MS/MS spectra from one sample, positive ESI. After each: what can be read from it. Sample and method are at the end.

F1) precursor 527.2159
101.0595/0.043 = C5H9O2+,127.0154/0.620 = C2H8O4P+,179.0468/0.106 = C6H12O4P+,189.0311/0.200 = C7H10O4P+,197.0574/0.169 = C6H14O5P+,227.0680/1.000 = C7H16O6P+,241.0625/0.241 = C11H14O4P+,245.0937/0.522 = C11H18O4P+,301.1561/0.035,345.1457/0.023,401.2087/0.893 = C20H34O6P+ loss of C2H7O4P,527.2163/0.025 = precursor
ID: C22H41O10P2+; most likely C22H40O10P2 as [M+H]+. No structure assigned. RT = 4.2 min.
Possible structures for C22H40O10P2 [M+H]+ (probability): COP(=O)(OC)OCC(CO)(CO)COP(=O)(OC)Oc1ccc(C(C)(C)C)cc1C(C)(C)C (in silico): 0.14; not listed: 0.86

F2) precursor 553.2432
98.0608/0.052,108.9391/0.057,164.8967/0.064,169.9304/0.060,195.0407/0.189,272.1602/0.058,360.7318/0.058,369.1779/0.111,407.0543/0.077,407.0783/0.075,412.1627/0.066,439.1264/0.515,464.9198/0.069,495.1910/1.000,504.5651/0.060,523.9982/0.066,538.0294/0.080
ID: Best ion formula, uncertain: C29H38NaO9+. This scan alone may not settle the call. Some main peaks are unassigned, so the spectrum may be mixed. RT = 4.3 min

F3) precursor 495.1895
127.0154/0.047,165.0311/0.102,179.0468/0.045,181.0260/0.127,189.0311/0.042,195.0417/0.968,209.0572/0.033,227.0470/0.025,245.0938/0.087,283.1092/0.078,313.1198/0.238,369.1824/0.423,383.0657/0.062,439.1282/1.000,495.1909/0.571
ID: Neutral losses: C4H8 to 439.1282. Ranked ion formulas (unconfirmed): C21H37O9P2+ (score 0.13, explains 100%). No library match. RT = 4.5 min

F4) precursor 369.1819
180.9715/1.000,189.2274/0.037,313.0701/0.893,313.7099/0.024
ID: Best ion formula, uncertain: C21H25N2O4+. This scan alone may not settle the call. Some main peaks are unassigned, so the spectrum may be mixed. RT = 4.6 min

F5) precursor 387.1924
175.0153/0.121,231.0779/0.073 = C12H11N2O3+ loss of C9H16O2,275.0677/0.088 = C13H11N2O5+ loss of C8H16,331.1302/1.000 = C17H19N2O5+ loss of C4H8,387.1931/0.105 = precursor
ID: Best ion formula, uncertain: C21H27N2O5+. This ion alone may not settle the call. RT = 4.7 min

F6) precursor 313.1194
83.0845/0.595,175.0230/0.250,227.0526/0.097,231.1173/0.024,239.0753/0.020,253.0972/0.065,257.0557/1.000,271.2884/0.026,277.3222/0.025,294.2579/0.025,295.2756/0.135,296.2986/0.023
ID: Neutral losses: C4H8 to 257.0557. By mass alone: 83.0845 C6H11+. No confident formula. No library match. RT = 4.9 min

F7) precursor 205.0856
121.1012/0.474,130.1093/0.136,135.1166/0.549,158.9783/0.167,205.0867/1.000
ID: Best ion formula, uncertain: C12H13O3+. This scan alone may not settle the call. RT = 4.9 min

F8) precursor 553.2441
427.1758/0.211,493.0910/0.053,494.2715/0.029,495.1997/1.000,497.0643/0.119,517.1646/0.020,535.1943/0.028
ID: Ranked ion formulas (unconfirmed): C31H37O9+ (score 0.24, explains 56%). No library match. RT = 4.9 min

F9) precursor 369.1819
175.0150/0.070,181.0258/0.051 = C7H5N2O4+ loss of C14H20,227.0474/0.034,257.0572/0.181 = C13H9N2O4+ loss of C8H16,313.1196/1.000 = C17H17N2O4+ loss of C4H8,369.1812/0.133 = precursor
ID: Best ion formula, uncertain: C21H25N2O4+. RT = 5.0 min

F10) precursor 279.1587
95.0855/0.033,109.1012/0.034,121.1007/0.025,123.1168/0.033,135.1170/0.026,149.0233/1.000 = C8H5O3+ loss of C8H18O,244.2129/0.045,261.2213/0.054,262.2245/0.101
ID: Tentatively Dibutyl phthalate, CCCCOC(=O)c1ccccc1C(=O)OCCCC or a related isomer (C16H22O4, [M+H]+). Likely class: Benzene and substituted derivatives. RT = 5.1 min.
Possible structures for C16H22O4 [M+H]+ (probability): Dibutyl phthalate, CCCCOC(=O)c1ccccc1C(=O)OCCCC: 0.50; Diisobutyl phthalate, CC(C)COC(=O)c1ccccc1C(=O)OCC(C)C: 0.07; MEHP, CCCCC(CC)COC(=O)c1ccccc1C(=O)O: 0.05; not listed: 0.38

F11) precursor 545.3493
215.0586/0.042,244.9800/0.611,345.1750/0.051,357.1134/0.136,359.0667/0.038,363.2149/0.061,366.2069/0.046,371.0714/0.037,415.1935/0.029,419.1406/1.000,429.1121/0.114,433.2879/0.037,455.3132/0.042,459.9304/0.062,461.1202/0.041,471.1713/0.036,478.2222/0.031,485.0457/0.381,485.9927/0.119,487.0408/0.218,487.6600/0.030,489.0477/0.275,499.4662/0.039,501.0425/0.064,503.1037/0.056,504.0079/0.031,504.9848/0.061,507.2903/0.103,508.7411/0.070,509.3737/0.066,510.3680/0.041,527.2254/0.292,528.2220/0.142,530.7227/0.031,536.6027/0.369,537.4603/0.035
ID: Best ion formula, uncertain: C31H50N2O4P+. This ion alone may not settle the call. Some main peaks are unassigned, so the spectrum may be mixed. RT = 5.3 min

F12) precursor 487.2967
319.1094/0.190 = C17H20O4P+ loss of C12H24,375.1721/1.000 = C21H28O4P+ loss of C8H16,431.2348/0.150 = C25H36O4P+ loss of C4H8
ID: Tentatively CC(C)(C)c1cc2c(c(C(C)(C)C)c1)OP(=O)(O)Oc1c(cc(C(C)(C)C)cc1C(C)(C)C)C2 (C29H43O4P, [M+H]+). Likely class: Organic phosphoric acids and derivatives. RT = 5.4 min.
Possible structures for C29H43O4P [M+H]+ (probability): CC(C)(C)c1cc2c(c(C(C)(C)C)c1)OP(=O)(O)Oc1c(cc(C(C)(C)C)cc1C(C)(C)C)C2: 0.54; CC(C)(C)c1ccc2c(C(C)(C)C)c1Cc1c(C(C)(C)C)ccc(c1C(C)(C)C)OP(=O)(O)O2: 0.04; COP1(=O)Oc2c(cc(C(C)(C)C)cc2C(C)(C)C)-c2cc(C(C)(C)C)cc(C(C)(C)C)c2O1: 0.04; CC(C)(C)c1cc2c(c(C(C)(C)C)c1)Cc1c(cc(C(C)(C)C)cc1C(C)(C)C)OP(=O)(O)O2: 0.04; not listed: 0.34

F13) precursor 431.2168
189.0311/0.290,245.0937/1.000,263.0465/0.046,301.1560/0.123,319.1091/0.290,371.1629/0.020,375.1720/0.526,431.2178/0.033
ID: Ranked ion formulas (unconfirmed): C24H32KN4O+ (score 0.53, explains 97%). The first would be C24H32N4O as [M+K]+. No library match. RT = 5.4 min

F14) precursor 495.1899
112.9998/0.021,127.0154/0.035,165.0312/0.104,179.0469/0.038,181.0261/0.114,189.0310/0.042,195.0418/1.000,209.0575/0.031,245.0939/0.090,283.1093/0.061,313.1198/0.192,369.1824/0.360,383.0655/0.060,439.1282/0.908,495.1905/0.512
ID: Neutral losses: C4H8 to 439.1282. Ranked ion formulas (unconfirmed): C21H37O9P2+ (score 0.12, explains 100%). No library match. RT = 5.5 min

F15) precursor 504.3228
319.1097/0.045 = C17H20O4P+ loss of C12H27N,375.1720/1.000 = C21H28O4P+ loss of C8H19N,431.2345/0.714 = C25H36O4P+ loss of C4H11N,487.2971/0.210 = C29H44O4P+ loss of NH3
ID: Tentatively CC(C)(C)c1cc2c(c(C(C)(C)C)c1)OP(=O)(O)Oc1c(cc(C(C)(C)C)cc1C(C)(C)C)C2 (C29H43O4P, [M+NH4]+). RT = 5.7 min.
Possible structures for C29H43O4P [M+NH4]+ (probability): CC(C)(C)c1cc2c(c(C(C)(C)C)c1)OP(=O)(O)Oc1c(cc(C(C)(C)C)cc1C(C)(C)C)C2: 0.62; not listed: 0.38

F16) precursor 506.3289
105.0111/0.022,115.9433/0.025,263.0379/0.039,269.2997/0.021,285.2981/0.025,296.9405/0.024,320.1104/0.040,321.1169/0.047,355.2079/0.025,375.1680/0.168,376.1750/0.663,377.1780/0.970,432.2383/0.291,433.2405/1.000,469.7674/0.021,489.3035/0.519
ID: Best ion formula, uncertain: C29H47NO4P+. What was isolated is the M+2 isotope of that ion. RT = 5.9 min

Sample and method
Mass spectrometer: LTQ Velos ETD
Method: lipidomics LC-MS/MS positive mode
Run type: pooled QC
Study: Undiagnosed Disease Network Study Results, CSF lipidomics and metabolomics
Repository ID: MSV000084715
